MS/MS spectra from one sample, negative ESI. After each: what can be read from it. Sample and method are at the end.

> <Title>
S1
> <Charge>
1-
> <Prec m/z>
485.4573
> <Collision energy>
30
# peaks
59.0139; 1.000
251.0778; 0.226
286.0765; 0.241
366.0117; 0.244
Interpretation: Tentative composition C30H61O4-. The spectrum may be mixed. Elutes at 9.6 min.

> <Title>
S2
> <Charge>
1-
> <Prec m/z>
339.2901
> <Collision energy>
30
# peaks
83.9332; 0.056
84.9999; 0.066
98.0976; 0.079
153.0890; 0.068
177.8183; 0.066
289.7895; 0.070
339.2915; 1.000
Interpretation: Tentative composition C21H39O3-. Elutes at 9.6 min.

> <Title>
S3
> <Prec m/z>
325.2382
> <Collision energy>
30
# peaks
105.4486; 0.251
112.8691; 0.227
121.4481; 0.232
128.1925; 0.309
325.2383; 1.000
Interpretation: Ion formula C19H33O4-; adduct and structure open. This scan alone may not settle the call. The spectrum may be mixed. Elutes at 9.6 min.

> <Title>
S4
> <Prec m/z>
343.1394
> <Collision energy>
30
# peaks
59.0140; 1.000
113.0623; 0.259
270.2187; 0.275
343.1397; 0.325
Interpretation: Tentative composition C16H23O8-. The spectrum may be mixed. Elutes at 9.6 min.

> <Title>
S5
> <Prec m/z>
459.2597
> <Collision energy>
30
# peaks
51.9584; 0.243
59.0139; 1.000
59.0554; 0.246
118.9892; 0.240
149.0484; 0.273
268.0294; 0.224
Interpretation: Ion formula C23H39O9-; adduct and structure open. This scan alone may not settle the call. Elutes at 9.6 min.

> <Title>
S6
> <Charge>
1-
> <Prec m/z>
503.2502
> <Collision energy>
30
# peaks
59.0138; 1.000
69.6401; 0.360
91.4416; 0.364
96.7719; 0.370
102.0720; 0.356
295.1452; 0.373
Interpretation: Tentative composition C24H39O11-. This ion alone may not settle the call. Some main peaks are unassigned, so the spectrum may be mixed. The spectrum may be mixed. Elutes at 9.6 min.

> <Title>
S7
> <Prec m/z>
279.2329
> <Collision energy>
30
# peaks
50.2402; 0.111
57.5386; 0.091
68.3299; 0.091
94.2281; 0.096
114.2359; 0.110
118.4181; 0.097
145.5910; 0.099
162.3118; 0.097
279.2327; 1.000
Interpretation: Tentative composition C18H31O2-. This scan alone may not settle the call. Elutes at 9.6 min.

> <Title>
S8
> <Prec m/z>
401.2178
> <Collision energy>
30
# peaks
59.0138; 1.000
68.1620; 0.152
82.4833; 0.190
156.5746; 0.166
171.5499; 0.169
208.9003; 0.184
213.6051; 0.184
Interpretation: Ion formula C20H33O8-; adduct and structure open. This scan alone may not settle the call. Some main peaks are unassigned, so the spectrum may be mixed. The spectrum may be mixed. Elutes at 9.6 min.

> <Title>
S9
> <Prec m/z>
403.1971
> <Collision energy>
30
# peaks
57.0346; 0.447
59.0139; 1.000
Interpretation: Ion formula C19H31O9-; adduct and structure open. This scan alone may not settle the call. The spectrum may be mixed. Elutes at 9.6 min.

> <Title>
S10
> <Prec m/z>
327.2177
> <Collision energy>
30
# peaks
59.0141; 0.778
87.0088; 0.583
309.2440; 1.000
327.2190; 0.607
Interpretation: Tentative composition C18H31O5-. This scan alone may not settle the call. The spectrum may be mixed. Elutes at 9.6 min.

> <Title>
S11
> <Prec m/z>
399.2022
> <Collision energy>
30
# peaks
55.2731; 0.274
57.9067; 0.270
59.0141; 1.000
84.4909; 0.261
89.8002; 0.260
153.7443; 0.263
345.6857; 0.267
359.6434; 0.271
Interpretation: Tentative composition C20H31O8-. Some main peaks are unassigned, so the spectrum may be mixed. The spectrum may be mixed. Elutes at 9.6 min.

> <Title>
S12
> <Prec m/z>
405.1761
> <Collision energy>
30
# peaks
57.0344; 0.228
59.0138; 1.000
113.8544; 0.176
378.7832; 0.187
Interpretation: Peaks explained: 59.0138 C2H3O2-, 57.0344 C3H5O-. Tentative composition C18H29O10-. The spectrum may be mixed. Elutes at 9.6 min.

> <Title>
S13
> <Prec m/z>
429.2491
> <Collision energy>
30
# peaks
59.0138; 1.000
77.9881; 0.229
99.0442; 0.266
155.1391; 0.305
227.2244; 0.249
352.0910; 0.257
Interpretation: Peaks explained: 99.0442 C5H7O2-, 59.0138 C2H3O2-. Tentative composition C22H37O8-. The spectrum may be mixed. Elutes at 9.6 min.

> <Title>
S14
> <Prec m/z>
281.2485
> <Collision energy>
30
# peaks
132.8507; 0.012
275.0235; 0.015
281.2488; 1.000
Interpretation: Tentative composition C18H33O2-. This scan alone may not settle the call. Elutes at 9.6 min.

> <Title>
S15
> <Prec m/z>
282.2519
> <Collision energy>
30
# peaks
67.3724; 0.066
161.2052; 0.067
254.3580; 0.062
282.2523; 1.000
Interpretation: Tentative composition C18H33O2-. The selected precursor is its M+1 isotope peak. Elutes at 9.6 min.

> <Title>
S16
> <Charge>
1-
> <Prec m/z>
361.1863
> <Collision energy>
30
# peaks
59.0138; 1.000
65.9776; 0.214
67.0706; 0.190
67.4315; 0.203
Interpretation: Tentative composition C17H29O8-. The spectrum may be mixed. Elutes at 9.6 min.

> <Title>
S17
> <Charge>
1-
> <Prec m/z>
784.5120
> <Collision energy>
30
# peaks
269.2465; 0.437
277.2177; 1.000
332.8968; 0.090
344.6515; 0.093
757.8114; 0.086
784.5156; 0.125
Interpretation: Tentatively the lipid PS 36:3 (C42H76NO10P, [M-H]-). Elutes at 9.6 min.

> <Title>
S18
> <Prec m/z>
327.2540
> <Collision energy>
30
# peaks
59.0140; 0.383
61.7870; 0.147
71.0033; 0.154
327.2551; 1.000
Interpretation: Ion formula C19H35O4-; adduct and structure open. This scan alone may not settle the call. The spectrum may be mixed. Elutes at 9.6 min.

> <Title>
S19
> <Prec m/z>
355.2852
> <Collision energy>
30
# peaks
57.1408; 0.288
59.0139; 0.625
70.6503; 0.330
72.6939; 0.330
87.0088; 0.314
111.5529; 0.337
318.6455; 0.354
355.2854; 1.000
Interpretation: Fragment formulas: 87.0088 C3H3O3-, 59.0139 C2H3O2-. Ion formula C21H39O4-; adduct and structure open. The spectrum may be mixed. Elutes at 9.6 min.

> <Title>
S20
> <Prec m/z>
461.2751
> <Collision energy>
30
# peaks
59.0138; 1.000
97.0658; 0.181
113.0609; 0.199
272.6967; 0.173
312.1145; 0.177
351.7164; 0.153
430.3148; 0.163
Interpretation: Tentative composition C23H41O9-. This ion alone may not settle the call. The spectrum may be mixed. Elutes at 9.6 min.

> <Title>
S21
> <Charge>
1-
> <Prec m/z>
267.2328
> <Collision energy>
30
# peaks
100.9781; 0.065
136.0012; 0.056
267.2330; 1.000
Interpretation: Ion formula C17H31O2-; adduct and structure open. This scan alone may not settle the call. Elutes at 9.6 min.

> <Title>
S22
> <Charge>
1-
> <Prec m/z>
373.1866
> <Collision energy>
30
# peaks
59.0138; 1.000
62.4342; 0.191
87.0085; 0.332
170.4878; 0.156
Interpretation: Assigned ions: 87.0085 C3H3O3-, 59.0138 C2H3O2-. Ion formula C18H29O8-; adduct and structure open. Elutes at 9.6 min.

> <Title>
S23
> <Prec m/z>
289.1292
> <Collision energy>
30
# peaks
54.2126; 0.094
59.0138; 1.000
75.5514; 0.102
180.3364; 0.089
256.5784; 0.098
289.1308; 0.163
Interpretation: Ion formula C13H21O7-; adduct and structure open. This scan alone may not settle the call. The spectrum may be mixed. Elutes at 9.6 min.

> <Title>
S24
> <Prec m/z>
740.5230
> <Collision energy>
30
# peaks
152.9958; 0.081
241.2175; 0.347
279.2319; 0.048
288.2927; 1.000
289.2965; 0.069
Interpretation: Main product ions: 241.2175 C15H29O2-, 152.9958 C3H6O5P-. Tentative composition C41H75NO8P-. The spectrum may be mixed. Elutes at 9.6 min.

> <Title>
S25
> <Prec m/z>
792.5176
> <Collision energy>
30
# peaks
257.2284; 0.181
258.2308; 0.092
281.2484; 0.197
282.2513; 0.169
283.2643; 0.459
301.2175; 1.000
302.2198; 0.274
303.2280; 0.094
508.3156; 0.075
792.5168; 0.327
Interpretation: Fragments: 301.2175 C20H29O2-, 283.2643 C18H35O2-, 281.2484 C18H33O2-. Ion C44H75NO9P-, likely [M-H]- of C44H76NO9P; structure open. Likely class: Glycerophospholipids. Elutes at 9.6 min.
Structure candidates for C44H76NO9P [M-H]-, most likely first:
CCC=CCC=CCC=CCC=CCC=CCCCC(=O)OCC(COP(=O)(O)OCCNC(=O)CCCCC)OC(=O)CCCCCCCCCCCC, p=0.11
CCC=CCC=CCC=CCC=CCC=CCCCC(=O)OC(COC(=O)CCCCCCCCCCCCCCCCC)COP(=O)(O)OCCNC=O (in silico), p=0.05
CCC=CCC=CCC=CCC=CCC=CCCCC(=O)OC(COC(=O)CCCCCCCCCCCC)COP(=O)(O)OCCNC(=O)CCCCC, p=0.04
CCC=CCC=CCC=CCC=CCC=CCCCC(=O)OC(COC(=O)CC)COP(=O)(O)OCCNC(=O)CCCCCCCCCCCCCCC, p=0.03
other, p=0.77

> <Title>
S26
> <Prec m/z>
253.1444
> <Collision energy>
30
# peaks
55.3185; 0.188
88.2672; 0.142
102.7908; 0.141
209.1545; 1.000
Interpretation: Mass differences fit CO2 to 209.1545. Ion C14H21O4-, likely [M-H]- of C14H22O4; structure open. This scan alone may not settle the call. The spectrum may be mixed. Elutes at 9.6 min.
Structure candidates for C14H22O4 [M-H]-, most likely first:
C=C1C(=O)OC(CCCCCCCC)C1C(=O)O, p=0.23
4-methyl-2-octyl-5-oxo-2H-furan-3-carboxylic acid, CCCCCCCCC1OC(=O)C(C)=C1C(=O)O, p=0.03
other, p=0.74

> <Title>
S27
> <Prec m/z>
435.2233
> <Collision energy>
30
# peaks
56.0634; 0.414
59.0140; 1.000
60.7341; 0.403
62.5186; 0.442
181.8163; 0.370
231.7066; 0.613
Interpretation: Ion formula C20H35O10-; adduct and structure open. This scan alone may not settle the call. Some main peaks are unassigned, so the spectrum may be mixed. Elutes at 9.6 min.

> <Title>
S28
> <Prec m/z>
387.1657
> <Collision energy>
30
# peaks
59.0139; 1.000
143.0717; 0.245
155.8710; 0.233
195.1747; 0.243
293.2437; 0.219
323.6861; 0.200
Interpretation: Main product ions: 195.1747 C13H23O-, 143.0717 C7H11O3-, 59.0139 C2H3O2-. Tentative composition C18H27O9-. The spectrum may be mixed. Elutes at 9.6 min.

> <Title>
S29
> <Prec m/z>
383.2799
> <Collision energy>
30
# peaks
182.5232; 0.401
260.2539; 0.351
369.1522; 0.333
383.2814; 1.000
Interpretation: Ion formula C22H39O5-; adduct and structure open. This scan alone may not settle the call. Some main peaks are unassigned, so the spectrum may be mixed. The spectrum may be mixed. Elutes at 9.6 min.

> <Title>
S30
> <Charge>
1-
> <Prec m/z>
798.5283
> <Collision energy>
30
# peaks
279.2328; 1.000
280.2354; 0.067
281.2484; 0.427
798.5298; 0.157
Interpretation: Fragments: 281.2484 C18H33O2-, 279.2328 C18H31O2-. Likely the lipid PS 37:3 (C43H78NO10P, [M-H]-). Elutes at 9.7 min.

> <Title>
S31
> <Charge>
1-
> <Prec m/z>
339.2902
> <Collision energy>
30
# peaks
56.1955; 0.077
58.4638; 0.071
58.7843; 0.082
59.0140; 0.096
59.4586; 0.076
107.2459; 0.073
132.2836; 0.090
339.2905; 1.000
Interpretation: Ion formula C21H39O3-; adduct and structure open. This scan alone may not settle the call. Elutes at 9.7 min.

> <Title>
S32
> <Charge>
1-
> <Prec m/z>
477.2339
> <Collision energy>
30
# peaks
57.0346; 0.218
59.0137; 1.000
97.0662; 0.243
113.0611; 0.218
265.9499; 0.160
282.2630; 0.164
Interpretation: Fragment formulas: 97.0662 C6H9O-, 59.0137 C2H3O2-. Tentative composition C22H37O11-. Elutes at 9.7 min.

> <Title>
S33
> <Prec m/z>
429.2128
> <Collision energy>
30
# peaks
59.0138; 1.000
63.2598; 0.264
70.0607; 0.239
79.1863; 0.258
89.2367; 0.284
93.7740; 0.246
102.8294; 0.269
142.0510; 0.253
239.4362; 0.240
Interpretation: Tentative composition C21H33O9-. This scan alone may not settle the call. Some main peaks are unassigned, so the spectrum may be mixed. The spectrum may be mixed. Elutes at 9.7 min.

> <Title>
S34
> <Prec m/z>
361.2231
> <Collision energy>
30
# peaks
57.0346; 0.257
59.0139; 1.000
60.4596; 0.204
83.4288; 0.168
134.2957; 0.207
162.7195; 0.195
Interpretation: Peaks explained: 59.0139 C2H3O2-, 57.0346 C3H5O-. Ion formula C18H33O7-; adduct and structure open. The spectrum may be mixed. Elutes at 9.7 min.

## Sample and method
Organism: Caenorhabditis elegans
Instrument: Thermo Orbitrap ID-X Tribrid
Preparation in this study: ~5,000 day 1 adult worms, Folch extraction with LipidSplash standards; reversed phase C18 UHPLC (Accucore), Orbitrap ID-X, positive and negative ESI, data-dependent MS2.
Genotype: wild type
Material: whole worms (day 1 adults)
Method: negative mode lipidomics, C18
Time: day 1 adult
Medium: NGM plates with OP50, 51 mM NaCl
Study: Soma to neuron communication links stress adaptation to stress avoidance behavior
